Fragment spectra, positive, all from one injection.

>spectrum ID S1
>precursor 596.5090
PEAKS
85.1009|65 "C6H13+"
89.0592|370
97.1009|99 "C7H13+"
111.1176|121 "C8H15+"
117.0901|105 "C6H13O2+"
133.0862|999
134.0889|94
141.1640|77 "C10H21+"
177.1121|539
178.1160|85
195.1229|123 "C8H19O5+"
221.1369|223
239.1499|117 "C10H23O6+"
253.2909|82
265.1639|77 "C12H25O6+"
283.1733|135
297.3134|89
327.2011|355 "C14H31O8+"
341.3392|107
385.3645|129
579.4811|272 "C32H67O8+"
580.4844|126
END
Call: [M+NH4]+ of C32H66O8; a weak lead is CCCCCCCCCCCCCCCCCCOCCOCCOCCOCCOCCOCCOCCO or something close to it. Likely class: Organooxygen compounds. It comes off at 8.4 min.
Candidates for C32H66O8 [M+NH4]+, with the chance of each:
- CCCCCCCCCCCCCCCCCCOCCOCCOCCOCCOCCOCCOCCO (0.51)
- other (0.49)

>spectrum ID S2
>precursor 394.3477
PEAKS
123.0484|25
134.0968|237 "C9H12N+"
135.0960|24
214.2416|27
252.1740|19 "C18H22N+"
293.6953|25
322.2528|59 "C23H32N+"
323.2567|51
335.1794|32
355.2449|24
379.3141|17
394.3463|999 "C28H44N+ (precursor)"
END
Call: [M+H]+ of C28H43N; a weak lead is DODPA, CC(C)(C)CC(C)(C)c1ccc(Nc2ccc(C(C)(C)CC(C)(C)C)cc2)cc1 or something close to it. A better scan would help confirm this. It comes off at 8.9 min.
Candidates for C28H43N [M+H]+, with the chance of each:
- DODPA, CC(C)(C)CC(C)(C)c1ccc(Nc2ccc(C(C)(C)CC(C)(C)C)cc2)cc1 (0.36)
- CCC(C)CC(C)(C)c1ccc(Nc2ccc(C(C)(C)CC(C)(C)C)cc2)cc1 (0.04)
- other (0.60)

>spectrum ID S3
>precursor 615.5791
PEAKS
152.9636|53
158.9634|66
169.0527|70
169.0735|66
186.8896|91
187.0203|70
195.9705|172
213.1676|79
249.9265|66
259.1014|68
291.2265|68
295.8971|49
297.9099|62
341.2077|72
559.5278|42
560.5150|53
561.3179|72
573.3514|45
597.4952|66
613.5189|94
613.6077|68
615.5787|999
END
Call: Ion formula C38H76N2NaO2+; adduct and structure open. This ion alone may not settle the call. It comes off at 9.0 min.

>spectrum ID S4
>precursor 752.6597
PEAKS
85.1013|383 "C6H13+"
97.1010|358 "C7H13+"
117.0911|557 "C6H13O2+"
127.1463|215
141.1642|297 "C10H21+"
155.1788|268 "C11H23+"
169.1946|275 "C12H25+"
175.1336|165 "C9H19O3+"
183.2101|337 "C13H27+"
197.2268|231 "C14H29+"
211.2419|147 "C15H31+"
233.1765|248 "C15H23NO+•"
253.2883|816 "C18H37+"
254.2909|200
309.2288|159 "C15H33O6+"
311.3294|864 "C21H43O+"
312.3329|351
369.3727|999 "C24H49O2+"
370.3791|334
735.6318|159 "C42H87O9+"
736.6314|153 "C41H86NO9+"
752.6565|351 "C42H90NO9+ (precursor)"
END
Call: Tentative composition C42H90NO9+. Likely class: Organooxygen compounds. It comes off at 8.9 min.

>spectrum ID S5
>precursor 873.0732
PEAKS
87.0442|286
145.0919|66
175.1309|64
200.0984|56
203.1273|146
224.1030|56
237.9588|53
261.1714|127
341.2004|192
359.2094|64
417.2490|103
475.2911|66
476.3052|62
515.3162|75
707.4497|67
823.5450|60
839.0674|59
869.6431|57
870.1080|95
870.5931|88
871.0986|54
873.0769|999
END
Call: Small ions: 87.0442 C4H7O2+. It comes off at 9.0 min.

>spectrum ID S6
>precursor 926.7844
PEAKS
85.0993|190
99.1177|156 "C7H15+"
111.1161|156 "C8H15+"
113.1327|279 "C8H17+"
117.0912|749 "C6H13O2+"
127.1475|332 "C9H19+"
141.1653|299
155.1813|578
169.1963|268
175.1367|198 "C12H17N+•"
183.2126|245
197.2262|310 "C14H29+"
211.2419|243 "C15H31+"
233.1766|281 "C15H23NO+•"
253.2896|999 "C18H37+"
311.3314|986 "C21H43O+"
312.3302|143
320.2271|149
369.3706|796 "C24H49O2+"
370.3775|348
427.4174|174
926.7883|604 "C51H108NO12+ (precursor)"
END
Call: Tentative composition C51H108NO12+. It comes off at 8.6 min.

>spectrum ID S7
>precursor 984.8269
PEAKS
85.1004|190 "C6H13+"
99.1165|122 "C7H15+"
113.1314|150
117.0907|288 "C6H13O2+"
125.1329|109 "C9H17+"
127.1480|175 "C9H19+"
141.1637|233 "C10H21+"
155.1796|250 "C11H23+"
169.1945|345 "C12H25+"
175.1321|276 "C9H19O3+"
183.2096|194
197.2276|159 "C14H29+"
233.1755|189 "C12H25O4+"
253.2901|999 "C18H37+"
254.2936|137
291.2157|132 "C15H31O5+"
311.3311|894 "C21H43O+"
312.3335|248
369.3713|903 "C24H49O2+"
370.3752|302
427.4152|145 "C27H55O3+"
984.8265|645 "C54H114NO13+ (precursor)"
END
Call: Tentative composition C54H114NO13+. It comes off at 9.4 min.
Candidates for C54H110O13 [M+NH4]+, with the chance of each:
- CCCCCCCCCCCCCCCCCCOCC(C)OCC(C)OCC(C)OCC(C)OCC(C)OCC(C)OCC(C)OCC(C)OCC(C)OCC(C)OCC(C)OCC(C)O (in silico) (0.11)
- other (0.89)

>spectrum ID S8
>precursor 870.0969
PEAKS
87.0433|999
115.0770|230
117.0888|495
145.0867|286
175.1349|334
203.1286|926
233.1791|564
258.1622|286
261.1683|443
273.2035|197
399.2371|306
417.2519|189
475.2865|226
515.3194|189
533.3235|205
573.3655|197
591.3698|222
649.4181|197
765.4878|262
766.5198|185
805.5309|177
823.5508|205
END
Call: Small ions: 145.0867 C7H13O3+, 87.0433 C4H7O2+. It comes off at 9.1 min.

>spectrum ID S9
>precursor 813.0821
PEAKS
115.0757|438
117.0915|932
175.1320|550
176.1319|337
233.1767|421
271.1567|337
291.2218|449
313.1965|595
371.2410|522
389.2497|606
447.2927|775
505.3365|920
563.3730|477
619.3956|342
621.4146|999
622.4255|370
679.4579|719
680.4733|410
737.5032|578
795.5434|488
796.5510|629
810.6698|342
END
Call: Small ions: 117.0915 C6H13O2+, 115.0757 C6H11O2+. It comes off at 8.6 min.

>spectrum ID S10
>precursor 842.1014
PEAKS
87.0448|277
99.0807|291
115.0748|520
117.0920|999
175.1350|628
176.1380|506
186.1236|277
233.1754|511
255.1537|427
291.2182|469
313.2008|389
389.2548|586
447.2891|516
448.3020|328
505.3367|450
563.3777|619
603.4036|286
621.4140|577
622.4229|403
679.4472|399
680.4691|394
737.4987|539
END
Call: Small ions: 117.0920 C6H13O2+, 99.0807 C6H11O+, 87.0448 C4H7O2+. It comes off at 8.7 min.

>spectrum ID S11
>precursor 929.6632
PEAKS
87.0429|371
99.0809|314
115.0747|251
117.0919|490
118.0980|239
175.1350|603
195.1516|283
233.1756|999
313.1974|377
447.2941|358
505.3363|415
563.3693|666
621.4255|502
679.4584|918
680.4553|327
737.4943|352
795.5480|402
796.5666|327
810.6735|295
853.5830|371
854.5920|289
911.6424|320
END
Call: Small ions: 117.0919 C6H13O2+, 99.0809 C6H11O+. It comes off at 9.2 min.

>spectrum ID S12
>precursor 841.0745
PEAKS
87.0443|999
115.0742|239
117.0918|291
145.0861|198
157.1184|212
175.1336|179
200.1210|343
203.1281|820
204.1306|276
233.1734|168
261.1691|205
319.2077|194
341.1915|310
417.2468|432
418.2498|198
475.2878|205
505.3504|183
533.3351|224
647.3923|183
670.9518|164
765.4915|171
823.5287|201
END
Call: Small ions: 117.0918 C6H13O2+, 87.0443 C4H7O2+. It comes off at 8.9 min.

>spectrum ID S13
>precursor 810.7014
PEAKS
85.1000|242
99.1173|135 "C7H15+"
117.0908|375 "C6H13O2+"
125.1332|186 "C9H17+"
127.1473|161 "C9H19+"
155.1794|216 "C11H23+"
169.1965|148
175.1343|205
183.2097|199 "C13H27+"
197.2264|251 "C14H29+"
211.2426|126 "C15H31+"
233.1753|231 "C12H25O4+"
253.2881|583 "C18H37+"
254.2948|203
269.2829|168 "C18H37O+"
311.3317|999 "C21H43O+"
312.3322|270
369.3343|153 "C23H45O3+"
369.3729|803 "C24H49O2+"
370.3734|268
793.6734|150 "C45H93O10+"
810.7010|375 "C45H96NO10+ (precursor)"
END
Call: Likely formula C45H92O10 ([M+NH4]+, ion C45H96NO10+). Likely class: Organooxygen compounds. It comes off at 9.3 min.
Candidates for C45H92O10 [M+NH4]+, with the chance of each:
- CCCCCCCCCCCCCCCCCCOCC(C)OCC(C)OCC(C)OCC(C)OCC(C)OCC(C)OCC(C)OCC(C)OCC(C)O (in silico) (0.13)
- CCCCCCCCCCCCCCCCCCOC(C)COC(C)COC(C)COC(C)COC(C)COC(C)COC(C)COC(C)COC(C)CO (0.10)
- other (0.77)

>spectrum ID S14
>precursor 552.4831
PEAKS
85.1008|138 "C6H13+"
89.0599|538
97.1006|131 "C7H13+"
111.1165|70 "C8H15+"
117.0912|59 "C6H13O2+"
133.0865|999
141.1635|68 "C10H21+"
151.0959|50 "C6H15O4+"
177.1127|579
183.2134|55
195.1223|185 "C8H19O5+"
197.2272|52 "C14H29+"
221.1387|79
239.1489|249 "C10H23O6+"
253.2901|73 "C18H37+"
283.1752|486 "C12H27O7+"
341.3437|154
385.3680|78
491.4265|45
535.4551|319 "C30H63O7+"
536.4603|89
550.6255|110
END
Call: [M+NH4]+ of C30H62O7; a weak lead is CCCCCCCCCCCCCCCCCCOCCOCCOCCOCCOCCOCCO or something close to it. Likely class: Organooxygen compounds. It comes off at 8.4 min.
Candidates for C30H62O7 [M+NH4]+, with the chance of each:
- CCCCCCCCCCCCCCCCCCOCCOCCOCCOCCOCCOCCO (0.38)
- other (0.62)

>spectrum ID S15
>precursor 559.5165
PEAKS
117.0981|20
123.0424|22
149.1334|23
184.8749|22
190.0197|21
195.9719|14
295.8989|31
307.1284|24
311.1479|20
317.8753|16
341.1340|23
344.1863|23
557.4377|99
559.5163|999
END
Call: Ion formula C34H68N2NaO2+; adduct and structure open. This ion alone may not settle the call. It comes off at 8.6 min.

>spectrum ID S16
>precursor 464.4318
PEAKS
85.1006|140 "C6H13+"
87.0429|45
89.0600|818
90.0649|32
97.1006|80 "C7H13+"
99.1179|48 "C7H15+"
107.0692|78
107.0860|29
117.0911|30
125.1173|30
133.0862|999
134.0895|54
141.1662|45
151.0971|330 "C6H15O4+"
153.1017|28
177.1113|262
178.1197|39
195.1222|936 "C8H19O5+"
196.1252|47
447.4044|303 "C26H55O5+"
448.4074|63
449.4028|30
END
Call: [M+NH4]+ of C26H54O5; a weak lead is 2-[2-[2-(2-octadecoxyethoxy)ethoxy]ethoxy]ethanol, CCCCCCCCCCCCCCCCCCOCCOCCOCCOCCO or something close to it. It comes off at 8.5 min.
Candidates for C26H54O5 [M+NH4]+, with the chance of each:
- 2-[2-[2-(2-octadecoxyethoxy)ethoxy]ethoxy]ethanol, CCCCCCCCCCCCCCCCCCOCCOCCOCCOCCO (0.67)
- other (0.33)

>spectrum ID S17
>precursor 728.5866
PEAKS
87.0409|188
89.0595|449
97.1005|163 "C7H13+"
111.1167|150 "C8H15+"
117.0917|139 "C6H13O2+"
133.0858|999
134.0895|163
169.1926|128
177.1129|754
178.1135|136
211.2440|144
221.1402|185
253.2943|136
327.2002|125 "C14H31O8+"
341.3401|128 "C22H45O2+"
385.3627|199
459.2838|114
686.4366|114
711.5582|158 "C38H79O11+"
712.5546|193 "C37H78NO11+"
725.1446|169
728.5818|294 "C38H82NO11+ (precursor)"
END
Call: [M+NH4]+ of C38H78O11; a weak lead is CCCCCCCCCCCCCCCCCCOCCOCCOCCOCCOCCOCCOCCOCCOCCOCCO or something close to it. Likely class: Organooxygen compounds. It comes off at 8.4 min.
Candidates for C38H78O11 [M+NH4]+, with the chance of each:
- CCCCCCCCCCCCCCCCCCOCCOCCOCCOCCOCCOCCOCCOCCOCCOCCO (0.38)
- other (0.62)

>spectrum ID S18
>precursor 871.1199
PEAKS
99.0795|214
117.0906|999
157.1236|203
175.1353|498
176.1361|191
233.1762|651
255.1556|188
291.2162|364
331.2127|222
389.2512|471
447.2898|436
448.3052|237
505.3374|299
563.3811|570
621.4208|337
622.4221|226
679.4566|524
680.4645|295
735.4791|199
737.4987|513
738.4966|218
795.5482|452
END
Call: No annotation. It comes off at 8.8 min.

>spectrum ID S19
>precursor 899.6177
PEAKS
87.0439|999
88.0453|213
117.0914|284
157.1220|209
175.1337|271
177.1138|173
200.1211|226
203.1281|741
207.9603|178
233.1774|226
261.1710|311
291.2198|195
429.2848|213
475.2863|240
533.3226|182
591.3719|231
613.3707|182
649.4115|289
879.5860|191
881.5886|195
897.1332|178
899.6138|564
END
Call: Small ions: 117.0914 C6H13O2+, 87.0439 C4H7O2+. It comes off at 9.2 min.

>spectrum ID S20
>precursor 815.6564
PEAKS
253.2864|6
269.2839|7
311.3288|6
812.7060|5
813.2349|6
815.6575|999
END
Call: Tentative composition C45H92NaO10+. This ion alone may not settle the call. It comes off at 9.2 min.

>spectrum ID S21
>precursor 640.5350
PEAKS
85.1025|68
89.0595|394
97.1011|84 "C7H13+"
117.0907|94 "C6H13O2+"
133.0860|999
141.1640|93 "C10H21+"
177.1121|519
178.1153|77
221.1378|167
239.1486|98 "C10H23O6+"
253.2894|71 "C18H37+"
265.1653|91 "C12H25O6+"
283.1779|74
297.3156|80 "C20H41O+"
327.2008|150 "C14H31O8+"
341.3416|183 "C22H45O2+"
371.2277|271 "C16H35O9+"
372.2351|72
385.3675|67
623.5064|278 "C34H71O9+"
624.5126|154
640.5308|182 "C34H74NO9+ (precursor)"
END
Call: [M+NH4]+ of C34H70O9; a weak lead is CCCCCCCCCCCCCCCCCCOCCOCCOCCOCCOCCOCCOCCOCCO or something close to it. It comes off at 8.4 min.
Candidates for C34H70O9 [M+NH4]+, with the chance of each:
- CCCCCCCCCCCCCCCCCCOCCOCCOCCOCCOCCOCCOCCOCCO (0.51)
- other (0.49)

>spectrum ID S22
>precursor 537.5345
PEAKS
254.2502|42
281.2956|150 "C18H37N2+"
282.2797|999 "C18H36NO+"
283.2831|258
284.2850|22
299.3063|228 "C18H39N2O+"
300.3092|29
310.3067|23
END
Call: Tentative composition C34H69N2O2+. A better scan would help confirm this. It comes off at 8.7 min.
Candidates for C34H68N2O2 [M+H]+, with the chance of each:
- N-[2-(hexadecanoylamino)ethyl]hexadecanamide, CCCCCCCCCCCCCCCC(=O)NCCNC(=O)CCCCCCCCCCCCCCC (0.25)
- 2-hexyl-N-[2-(2-hexyldecanoylamino)ethyl]decanamide, CCCCCCCCC(CCCCCC)C(=O)NCCNC(=O)C(CCCCCC)CCCCCCCC (0.03)
- other (0.72)

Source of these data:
Sample origin: Homo sapiens
Mass spectrometer: maXis
Preparation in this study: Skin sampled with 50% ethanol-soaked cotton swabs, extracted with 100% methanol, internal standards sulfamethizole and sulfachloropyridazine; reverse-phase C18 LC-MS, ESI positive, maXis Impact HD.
This injection: time: lab visit; material: axilla skin swab; clinical group: transplant recipients, chronic illness; extract: methanol 100%; treatment: immunosuppressant therapy after organ transplant; side: Right; method: reverse phase C18, ESI positive, maXis Impact HD
Project: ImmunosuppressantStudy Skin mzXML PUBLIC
